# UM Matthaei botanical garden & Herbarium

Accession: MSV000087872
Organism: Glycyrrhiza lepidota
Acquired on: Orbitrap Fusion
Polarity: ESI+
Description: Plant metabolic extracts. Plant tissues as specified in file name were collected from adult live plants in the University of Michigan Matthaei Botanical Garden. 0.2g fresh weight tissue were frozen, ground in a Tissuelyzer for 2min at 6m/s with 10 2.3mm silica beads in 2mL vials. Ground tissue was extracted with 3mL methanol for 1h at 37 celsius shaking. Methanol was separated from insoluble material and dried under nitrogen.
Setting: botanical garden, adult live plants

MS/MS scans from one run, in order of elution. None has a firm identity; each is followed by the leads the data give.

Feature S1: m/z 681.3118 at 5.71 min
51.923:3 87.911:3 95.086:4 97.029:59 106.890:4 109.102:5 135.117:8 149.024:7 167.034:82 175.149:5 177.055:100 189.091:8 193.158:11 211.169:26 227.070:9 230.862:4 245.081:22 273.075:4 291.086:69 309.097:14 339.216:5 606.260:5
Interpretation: C34H49O14+; most likely C34H48O14 as [M+H]+. No structure assigned.
Fragment ions: 95.086: C7H11+; 97.029: C5H5O2+; 109.102: C8H13+; 135.117: C10H15+; 149.024: C8H5O3+; 167.034: C8H7O4+; 175.149: C13H19+; 177.055: C10H9O3+; 189.091: C12H13O2+; 193.158: C13H21O+; 211.169: C13H23O2+; 227.070: C14H11O3+; 245.081: C14H13O4+; 273.075: C15H13O5+; 291.086: C15H15O6+; 309.097: C15H17O7+; 339.216: C19H31O5+

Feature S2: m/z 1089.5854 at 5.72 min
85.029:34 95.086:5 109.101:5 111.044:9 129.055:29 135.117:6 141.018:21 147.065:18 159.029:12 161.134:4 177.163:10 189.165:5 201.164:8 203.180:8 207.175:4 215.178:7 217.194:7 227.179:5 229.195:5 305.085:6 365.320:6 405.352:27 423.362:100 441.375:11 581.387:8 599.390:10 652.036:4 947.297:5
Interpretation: [M+H]+ of C54H88O22; a weak lead is CC1OC(OC2C(OC3C(OC4CCC5(C)C(CCC6(C)C5CC=C5C7CC(C)(C)CC(OC8OC(C)C(O)C(O)C8O)C7(C)CCC56C)C4(C)CO)OC(C(=O)O)C(O)C3O)OC(CO)C(O)C2O)C(O)C(O)C1O or something close to it.
Fragment ions: 85.029: C4H5O2+; 95.086: C7H11+; 109.101: C8H13+; 111.044: C6H7O2+; 129.055: C6H9O3+; 135.117: C10H15+; 141.018: C6H5O4+; 147.065: C6H11O4+; 159.029: C6H7O5+; 177.163: C13H21+; 189.165: C14H21+; 201.164: C15H21+; 203.180: C15H23+; 215.178: C16H23+; 217.194: C16H25+; 227.179: C17H23+; 229.195: C17H25+; 365.320: C27H41+; 405.352: C30H45+; 423.362: C30H47O+; 441.375: C30H49O2+

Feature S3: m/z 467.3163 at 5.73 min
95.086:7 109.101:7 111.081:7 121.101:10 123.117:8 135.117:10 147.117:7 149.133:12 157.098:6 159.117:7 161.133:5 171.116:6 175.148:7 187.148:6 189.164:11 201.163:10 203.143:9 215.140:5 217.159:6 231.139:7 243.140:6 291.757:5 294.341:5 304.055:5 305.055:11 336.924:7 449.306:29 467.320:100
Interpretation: Losses from the precursor: H2O to 449.306. By mass alone: 171.116 C13H15+, 161.133 C12H17+, 159.117 C12H15+, 149.133 C11H17+, 147.117 C11H15+, 135.117 C10H15+, 123.117 C9H15+, 121.101 C9H13+, 111.081 C7H11O+, 109.101 C8H13+, 95.086 C7H11+. No formula scored well. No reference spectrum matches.

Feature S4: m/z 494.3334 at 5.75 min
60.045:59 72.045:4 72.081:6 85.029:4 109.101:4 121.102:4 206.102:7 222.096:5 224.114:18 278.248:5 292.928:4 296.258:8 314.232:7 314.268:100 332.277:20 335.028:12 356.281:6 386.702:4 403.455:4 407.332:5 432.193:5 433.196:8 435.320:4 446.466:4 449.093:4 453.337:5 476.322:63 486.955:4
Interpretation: C24H48NO9+; most likely C24H47NO9 as [M+H]+. No structure assigned.
Fragment ions: 60.045: C2H6NO+; 72.045: C3H6NO+; 72.081: C4H10N+; 85.029: C4H5O2+; 206.102: C8H16NO5+; 222.096: C8H16NO6+; 224.114: C8H18NO6+; 296.258: C18H34NO2+; 314.232: C17H32NO4+; 314.268: C18H36NO3+; 332.277: C18H38NO4+; 356.281: C20H38NO4+; 476.322: C24H46NO8+

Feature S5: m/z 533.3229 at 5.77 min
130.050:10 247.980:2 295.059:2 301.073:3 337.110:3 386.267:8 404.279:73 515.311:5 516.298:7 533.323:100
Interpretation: Ion formula probably C29H45N2O7+.
Fragment ions: 130.050: C5H8NO3+; 404.279: C24H38NO4+; 515.311: C29H43N2O6+; 516.298: C29H42NO7+; 533.323: C29H45N2O7+ (precursor)

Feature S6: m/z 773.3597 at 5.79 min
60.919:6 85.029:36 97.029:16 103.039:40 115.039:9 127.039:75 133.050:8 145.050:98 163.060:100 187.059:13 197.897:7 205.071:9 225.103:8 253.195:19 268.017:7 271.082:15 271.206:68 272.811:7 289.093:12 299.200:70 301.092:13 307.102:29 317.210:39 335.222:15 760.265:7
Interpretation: C37H57O17+; most likely C37H56O17 as [M+H]+. No structure assigned.
Fragment ions: 85.029: C4H5O2+; 97.029: C5H5O2+; 103.039: C4H7O3+; 115.039: C5H7O3+; 127.039: C6H7O3+; 133.050: C5H9O4+; 145.050: C6H9O4+; 163.060: C6H11O5+; 187.059: C8H11O5+; 205.071: C8H13O6+; 253.195: C19H25+; 271.082: C12H15O7+; 271.206: C19H27O+; 289.093: C12H17O8+; 299.200: C20H27O2+; 301.092: C13H17O8+; 307.102: C12H19O9+; 317.210: C20H29O3+; 335.222: C20H31O4+

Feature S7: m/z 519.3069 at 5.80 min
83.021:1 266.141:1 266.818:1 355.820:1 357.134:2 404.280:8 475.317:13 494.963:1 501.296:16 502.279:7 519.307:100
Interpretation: Losses from the precursor: NH3 to 502.279, H2O to 501.296, CO2 to 475.317. Candidate ion formulas, none certain: C28H43N2O7+ (score 0.75, explains 72%). If C28H43N2O7+: fragments: 502.279 C28H40NO7+, 501.296 C28H41N2O6+, 475.317 C27H43N2O5+, 404.280 C24H38NO4+. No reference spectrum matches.

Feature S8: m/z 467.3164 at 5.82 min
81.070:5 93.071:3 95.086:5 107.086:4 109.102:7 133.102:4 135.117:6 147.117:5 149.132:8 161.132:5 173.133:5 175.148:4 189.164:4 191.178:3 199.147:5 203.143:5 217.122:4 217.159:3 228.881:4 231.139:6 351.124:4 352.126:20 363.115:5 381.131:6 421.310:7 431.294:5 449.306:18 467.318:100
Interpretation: Ion formula probably C30H43O4+.
Fragment ions: 81.070: C6H9+; 93.071: C7H9+; 95.086: C7H11+; 107.086: C8H11+; 109.102: C8H13+; 133.102: C10H13+; 135.117: C10H15+; 147.117: C11H15+; 149.132: C11H17+; 161.132: C12H17+; 173.133: C13H17+; 175.148: C13H19+; 189.164: C14H21+; 191.178: C14H23+; 199.147: C15H19+; 203.143: C14H19O+; 217.122: C14H17O2+; 217.159: C15H21O+; 231.139: C15H19O2+; 421.310: C29H41O2+; 431.294: C30H39O2+; 449.306: C30H41O3+; 467.318: C30H43O4+ (precursor)

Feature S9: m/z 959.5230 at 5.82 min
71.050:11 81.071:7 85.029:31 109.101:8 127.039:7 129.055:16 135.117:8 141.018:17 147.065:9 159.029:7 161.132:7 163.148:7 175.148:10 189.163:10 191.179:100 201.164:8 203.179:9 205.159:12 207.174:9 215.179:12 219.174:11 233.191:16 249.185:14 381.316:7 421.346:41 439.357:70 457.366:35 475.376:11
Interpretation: [M+H]+ of C48H78O19; a weak lead is soyasaponin A3, CC1OC(OC2C(OC3C(OC4CCC5(C)C(CCC6(C)C5CC=C5C7CC(C)(C)C(O)C(O)C7(C)CCC56C)C4(C)CO)OC(C(=O)O)C(O)C3O)OC(CO)C(O)C2O)C(O)C(O)C1O or something close to it.
Chance of each structure for C48H78O19 [M+H]+: CC1OC(OC2C(OC3C(OC4CCC5(C)C(CCC6(C)C5CC=C5C7CC(C)(CO)CC(O)C7(C)CCC56C)C4(C)CO)OC(C(=O)O)C(O)C3O)OC(CO)C(O)C2O)C(O)C(O)C1O 0.20; soyasaponin A3, CC1OC(OC2C(OC3C(OC4CCC5(C)C(CCC6(C)C5CC=C5C7CC(C)(C)C(O)C(O)C7(C)CCC56C)C4(C)CO)OC(C(=O)O)C(O)C3O)OC(CO)C(O)C2O)C(O)C(O)C1O 0.10; other 0.70
Fragment ions: 71.050: C4H7O+; 81.071: C6H9+; 85.029: C4H5O2+; 109.101: C8H13+; 127.039: C6H7O3+; 129.055: C6H9O3+; 135.117: C10H15+; 141.018: C6H5O4+; 147.065: C6H11O4+; 159.029: C6H7O5+; 161.132: C12H17+; 163.148: C12H19+; 175.148: C13H19+; 189.163: C14H21+; 191.179: C14H23+; 201.164: C15H21+; 203.179: C15H23+; 205.159: C14H21O+; 207.174: C14H23O+; 215.179: C16H23+; 219.174: C15H23O+; 233.191: C16H25O+; 249.185: C16H25O2+; 381.316: C27H41O+; 421.346: C30H45O+; 439.357: C30H47O2+; 457.366: C30H49O3+; 475.376: C30H51O4+

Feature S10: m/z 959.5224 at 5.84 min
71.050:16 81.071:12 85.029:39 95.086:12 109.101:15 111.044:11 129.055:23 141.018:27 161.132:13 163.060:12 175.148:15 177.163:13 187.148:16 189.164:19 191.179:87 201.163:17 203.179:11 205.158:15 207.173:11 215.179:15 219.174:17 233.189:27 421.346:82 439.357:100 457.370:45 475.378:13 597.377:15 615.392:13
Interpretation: [M+H]+ of C48H78O19; a weak lead is soyasaponin A3, CC1OC(OC2C(OC3C(OC4CCC5(C)C(CCC6(C)C5CC=C5C7CC(C)(C)C(O)C(O)C7(C)CCC56C)C4(C)CO)OC(C(=O)O)C(O)C3O)OC(CO)C(O)C2O)C(O)C(O)C1O or something close to it.
Chance of each structure for C48H78O19 [M+H]+: CC1OC(OC2C(OC3C(OC4CCC5(C)C(CCC6(C)C5CC=C5C7CC(C)(CO)CC(O)C7(C)CCC56C)C4(C)CO)OC(C(=O)O)C(O)C3O)OC(CO)C(O)C2O)C(O)C(O)C1O 0.20; soyasaponin A3, CC1OC(OC2C(OC3C(OC4CCC5(C)C(CCC6(C)C5CC=C5C7CC(C)(C)C(O)C(O)C7(C)CCC56C)C4(C)CO)OC(C(=O)O)C(O)C3O)OC(CO)C(O)C2O)C(O)C(O)C1O 0.10; other 0.70
Fragment ions: 71.050: C4H7O+; 81.071: C6H9+; 85.029: C4H5O2+; 95.086: C7H11+; 109.101: C8H13+; 111.044: C6H7O2+; 129.055: C6H9O3+; 141.018: C6H5O4+; 161.132: C12H17+; 163.060: C6H11O5+; 175.148: C13H19+; 177.163: C13H21+; 187.148: C14H19+; 189.164: C14H21+; 191.179: C14H23+; 201.163: C15H21+; 203.179: C15H23+; 205.158: C14H21O+; 207.173: C14H23O+; 215.179: C16H23+; 219.174: C15H23O+; 233.189: C16H25O+; 421.346: C30H45O+; 439.357: C30H47O2+; 457.370: C30H49O3+; 475.378: C30H51O4+; 597.377: C36H53O7+

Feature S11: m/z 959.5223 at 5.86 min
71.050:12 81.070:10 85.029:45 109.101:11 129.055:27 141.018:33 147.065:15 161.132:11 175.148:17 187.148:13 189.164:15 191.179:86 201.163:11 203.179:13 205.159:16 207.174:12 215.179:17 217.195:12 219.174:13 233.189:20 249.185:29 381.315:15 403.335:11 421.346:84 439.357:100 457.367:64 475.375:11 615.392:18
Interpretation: [M+H]+ of C48H78O19; a weak lead is soyasaponin A3, CC1OC(OC2C(OC3C(OC4CCC5(C)C(CCC6(C)C5CC=C5C7CC(C)(C)C(O)C(O)C7(C)CCC56C)C4(C)CO)OC(C(=O)O)C(O)C3O)OC(CO)C(O)C2O)C(O)C(O)C1O or something close to it.
Chance of each structure for C48H78O19 [M+H]+: CC1OC(OC2C(OC3C(OC4CCC5(C)C(CCC6(C)C5CC=C5C7CC(C)(CO)CC(O)C7(C)CCC56C)C4(C)CO)OC(C(=O)O)C(O)C3O)OC(CO)C(O)C2O)C(O)C(O)C1O 0.20; soyasaponin A3, CC1OC(OC2C(OC3C(OC4CCC5(C)C(CCC6(C)C5CC=C5C7CC(C)(C)C(O)C(O)C7(C)CCC56C)C4(C)CO)OC(C(=O)O)C(O)C3O)OC(CO)C(O)C2O)C(O)C(O)C1O 0.10; other 0.70
Fragment ions: 71.050: C4H7O+; 81.070: C6H9+; 85.029: C4H5O2+; 109.101: C8H13+; 129.055: C6H9O3+; 141.018: C6H5O4+; 147.065: C6H11O4+; 161.132: C12H17+; 175.148: C13H19+; 187.148: C14H19+; 189.164: C14H21+; 191.179: C14H23+; 201.163: C15H21+; 203.179: C15H23+; 205.159: C14H21O+; 207.174: C14H23O+; 215.179: C16H23+; 217.195: C16H25+; 219.174: C15H23O+; 233.189: C16H25O+; 249.185: C16H25O2+; 381.315: C27H41O+; 403.335: C30H43+; 421.346: C30H45O+; 439.357: C30H47O2+; 457.367: C30H49O3+

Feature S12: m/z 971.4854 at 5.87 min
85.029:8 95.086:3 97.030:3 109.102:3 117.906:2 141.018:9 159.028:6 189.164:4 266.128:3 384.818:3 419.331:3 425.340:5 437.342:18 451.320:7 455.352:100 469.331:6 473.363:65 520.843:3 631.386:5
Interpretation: The ion is C48H75O20+. A better scan would help confirm this.
Fragment ions: 85.029: C4H5O2+; 141.018: C6H5O4+; 159.028: C6H7O5+; 425.340: C29H45O2+; 437.342: C30H45O2+; 451.320: C30H43O3+; 455.352: C30H47O3+; 469.331: C30H45O4+; 473.363: C30H49O4+; 631.386: C36H55O9+

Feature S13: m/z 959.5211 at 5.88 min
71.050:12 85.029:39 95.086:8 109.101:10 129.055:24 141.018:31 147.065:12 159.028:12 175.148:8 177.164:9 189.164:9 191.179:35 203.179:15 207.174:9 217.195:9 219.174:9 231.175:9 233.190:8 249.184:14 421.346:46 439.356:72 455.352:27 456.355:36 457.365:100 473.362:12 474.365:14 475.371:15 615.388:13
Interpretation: [M+H]+ of C48H78O19; a weak lead is soyasaponin A3, CC1OC(OC2C(OC3C(OC4CCC5(C)C(CCC6(C)C5CC=C5C7CC(C)(C)C(O)C(O)C7(C)CCC56C)C4(C)CO)OC(C(=O)O)C(O)C3O)OC(CO)C(O)C2O)C(O)C(O)C1O or something close to it.
Chance of each structure for C48H78O19 [M+H]+: CC1OC(OC2C(OC3C(OC4CCC5(C)C(CCC6(C)C5CC=C5C7CC(C)(CO)CC(O)C7(C)CCC56C)C4(C)CO)OC(C(=O)O)C(O)C3O)OC(CO)C(O)C2O)C(O)C(O)C1O 0.20; soyasaponin A3, CC1OC(OC2C(OC3C(OC4CCC5(C)C(CCC6(C)C5CC=C5C7CC(C)(C)C(O)C(O)C7(C)CCC56C)C4(C)CO)OC(C(=O)O)C(O)C3O)OC(CO)C(O)C2O)C(O)C(O)C1O 0.10; other 0.70
Fragment ions: 71.050: C4H7O+; 85.029: C4H5O2+; 95.086: C7H11+; 109.101: C8H13+; 129.055: C6H9O3+; 141.018: C6H5O4+; 147.065: C6H11O4+; 159.028: C6H7O5+; 175.148: C13H19+; 177.164: C13H21+; 189.164: C14H21+; 191.179: C14H23+; 203.179: C15H23+; 207.174: C14H23O+; 217.195: C16H25+; 219.174: C15H23O+; 231.175: C16H23O+; 233.190: C16H25O+; 249.184: C16H25O2+; 421.346: C30H45O+; 439.356: C30H47O2+; 455.352: C30H47O3+; 457.365: C30H49O3+; 473.362: C30H49O4+; 615.388: C36H55O8+

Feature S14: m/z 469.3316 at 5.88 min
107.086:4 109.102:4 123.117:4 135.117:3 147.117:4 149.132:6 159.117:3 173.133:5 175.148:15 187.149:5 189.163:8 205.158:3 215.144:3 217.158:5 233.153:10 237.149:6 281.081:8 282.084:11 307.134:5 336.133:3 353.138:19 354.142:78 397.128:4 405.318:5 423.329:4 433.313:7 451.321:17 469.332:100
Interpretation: The ion is C30H45O4+.

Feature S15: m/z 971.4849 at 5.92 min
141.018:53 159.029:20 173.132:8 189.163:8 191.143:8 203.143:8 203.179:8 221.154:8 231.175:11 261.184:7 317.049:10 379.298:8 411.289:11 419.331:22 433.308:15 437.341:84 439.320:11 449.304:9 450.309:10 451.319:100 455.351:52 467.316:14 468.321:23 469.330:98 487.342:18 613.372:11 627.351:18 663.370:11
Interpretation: Ion formula probably C48H75O20+.
Chance of each structure for C48H74O20 [M+H]+: CC1OC(OC2C(OC3C(OC4CCC5(C)C(CCC6(C)C5CC=C5C7CC(C)(CO)C(O)CC78CC(OC8=O)C56C)C4(C)C)OC(C(=O)O)C(O)C3O)OC(CO)C(O)C2O)C(O)C(O)C1O 0.20; Uralsaponin S, CC1OC(OC2C(OC3C(OC4CCC5(C)C(CCC6(C)C5C(=O)C=C5C7CC(C)(C(=O)O)C(O)CC7(C)CCC56C)C4(C)C)OC(C(=O)O)C(O)C3O)OC(CO)C(O)C2O)C(O)C(O)C1O 0.14; CC1OC(OC2C(OC3C(OC4CCC5(C)C(CCC6(C)C5CC=C5C7CC(C)(C(=O)O)CC(=O)C7(C)CCC56C)C4(C)CO)OC(C(=O)O)C(O)C3O)OC(CO)C(O)C2O)C(O)C(O)C1O 0.09; CC1OC(OC2C(OC3C(OC4CCC5(C)C(CCC6(C)C5CC=C5C7CC8(CO)CC(OC8=O)C7(C)CCC56C)C4(C)CO)OC(C(=O)O)C(O)C3O)OC(CO)C(O)C2O)C(O)C(O)C1O 0.04; other 0.53
Fragment ions: 141.018: C6H5O4+; 159.029: C6H7O5+; 173.132: C13H17+; 189.163: C14H21+; 191.143: C13H19O+; 203.143: C14H19O+; 203.179: C15H23+; 221.154: C14H21O2+; 231.175: C16H23O+; 261.184: C17H25O2+; 317.049: C12H13O10+; 379.298: C27H39O+; 411.289: C27H39O3+; 419.331: C30H43O+; 433.308: C30H41O2+; 437.341: C30H45O2+; 439.320: C29H43O3+; 449.304: C30H41O3+; 451.319: C30H43O3+; 455.351: C30H47O3+; 467.316: C30H43O4+; 468.321: C30H44O4+•; 469.330: C30H45O4+; 487.342: C30H47O5+; 613.372: C36H53O8+; 627.351: C36H51O9+; 663.370: C36H55O11+

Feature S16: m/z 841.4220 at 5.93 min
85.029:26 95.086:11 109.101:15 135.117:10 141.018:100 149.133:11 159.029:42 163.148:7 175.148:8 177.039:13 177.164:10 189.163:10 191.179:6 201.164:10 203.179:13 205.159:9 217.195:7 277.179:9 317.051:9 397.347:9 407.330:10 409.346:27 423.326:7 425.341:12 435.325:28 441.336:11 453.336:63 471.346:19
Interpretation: [M+H]+ of C42H64O17; a weak lead is CC12CCC3(C)C(=CCC4C5(C)CCC(OC6OC(C(=O)O)C(O)C(O)C6OC6OC(C(=O)O)C(O)C(O)C6O)C(C)(CO)C5CCC43C)C1CC(C)(C(=O)O)C(O)C2 or something close to it.
Fragment ions: 85.029: C4H5O2+; 95.086: C7H11+; 109.101: C8H13+; 135.117: C10H15+; 141.018: C6H5O4+; 149.133: C11H17+; 159.029: C6H7O5+; 163.148: C12H19+; 175.148: C13H19+; 177.039: C6H9O6+; 177.164: C13H21+; 189.163: C14H21+; 191.179: C14H23+; 201.164: C15H21+; 203.179: C15H23+; 205.159: C14H21O+; 217.195: C16H25+; 277.179: C17H25O3+; 317.051: C12H13O10+; 397.347: C28H45O+; 407.330: C29H43O+; 409.346: C29H45O+; 423.326: C29H43O2+; 425.341: C29H45O2+; 435.325: C30H43O2+; 441.336: C29H45O3+; 453.336: C30H45O3+; 471.346: C30H47O4+

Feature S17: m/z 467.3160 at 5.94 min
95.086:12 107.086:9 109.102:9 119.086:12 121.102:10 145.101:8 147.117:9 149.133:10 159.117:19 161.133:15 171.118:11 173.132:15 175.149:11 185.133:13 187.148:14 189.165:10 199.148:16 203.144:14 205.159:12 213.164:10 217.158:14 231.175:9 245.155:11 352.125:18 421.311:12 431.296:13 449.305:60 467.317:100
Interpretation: Ion formula probably C30H43O4+. Possibly formed in the source.
Fragment ions: 95.086: C7H11+; 107.086: C8H11+; 109.102: C8H13+; 119.086: C9H11+; 121.102: C9H13+; 145.101: C11H13+; 147.117: C11H15+; 149.133: C11H17+; 159.117: C12H15+; 161.133: C12H17+; 171.118: C13H15+; 173.132: C13H17+; 175.149: C13H19+; 185.133: C14H17+; 187.148: C14H19+; 189.165: C14H21+; 199.148: C15H19+; 203.144: C14H19O+; 205.159: C14H21O+; 213.164: C16H21+; 217.158: C15H21O+; 231.175: C16H23O+; 245.155: C16H21O2+; 421.311: C29H41O2+; 431.296: C30H39O2+; 449.305: C30H41O3+; 467.317: C30H43O4+ (precursor)

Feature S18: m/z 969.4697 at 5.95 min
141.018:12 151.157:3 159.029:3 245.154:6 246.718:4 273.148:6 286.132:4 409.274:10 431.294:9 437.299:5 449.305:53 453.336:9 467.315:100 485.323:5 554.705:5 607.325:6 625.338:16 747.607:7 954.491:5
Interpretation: C48H73O20+; most likely C48H72O20 as [M+H]+. No structure assigned.
Fragment ions: 141.018: C6H5O4+; 245.154: C16H21O2+; 273.148: C17H21O3+; 409.274: C27H37O3+; 431.294: C30H39O2+; 449.305: C30H41O3+; 453.336: C30H45O3+; 467.315: C30H43O4+; 607.325: C36H47O8+; 625.338: C36H49O9+

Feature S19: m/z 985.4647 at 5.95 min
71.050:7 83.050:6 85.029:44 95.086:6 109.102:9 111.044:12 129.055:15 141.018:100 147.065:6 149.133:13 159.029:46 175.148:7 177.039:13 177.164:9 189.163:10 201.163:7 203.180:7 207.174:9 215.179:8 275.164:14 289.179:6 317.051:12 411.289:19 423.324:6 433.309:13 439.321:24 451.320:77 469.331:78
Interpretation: [M+H]+ of C48H72O21; a weak lead is CC1OC(OC2C(OC3C(OC4CCC5(C)C(CCC6(C)C5CC=C5C7CC(C)(C(=O)O)CC(=O)C7(C)CCC56C)C4(C)CO)OC(C(=O)O)C(O)C3O)OC(C(=O)O)C(O)C2O)C(O)C(O)C1O or something close to it.
Chance of each structure for C48H72O21 [M+H]+: CC1OC(OC2C(OC3C(OC4CCC5(C)C(CCC6(C)C5CC=C5C7CC(C)(C(=O)O)CC(=O)C7(C)CCC56C)C4(C)CO)OC(C(=O)O)C(O)C3O)OC(C(=O)O)C(O)C2O)C(O)C(O)C1O 0.22; other 0.78
Fragment ions: 71.050: C4H7O+; 83.050: C5H7O+; 85.029: C4H5O2+; 95.086: C7H11+; 109.102: C8H13+; 111.044: C6H7O2+; 129.055: C6H9O3+; 141.018: C6H5O4+; 147.065: C6H11O4+; 149.133: C11H17+; 159.029: C6H7O5+; 175.148: C13H19+; 177.039: C6H9O6+; 177.164: C13H21+; 189.163: C14H21+; 201.163: C15H21+; 203.180: C15H23+; 207.174: C14H23O+; 215.179: C16H23+; 275.164: C17H23O3+; 289.179: C18H25O3+; 317.051: C12H13O10+; 411.289: C27H39O3+; 423.324: C29H43O2+; 433.309: C30H41O2+; 439.321: C29H43O3+; 451.320: C30H43O3+; 469.331: C30H45O4+
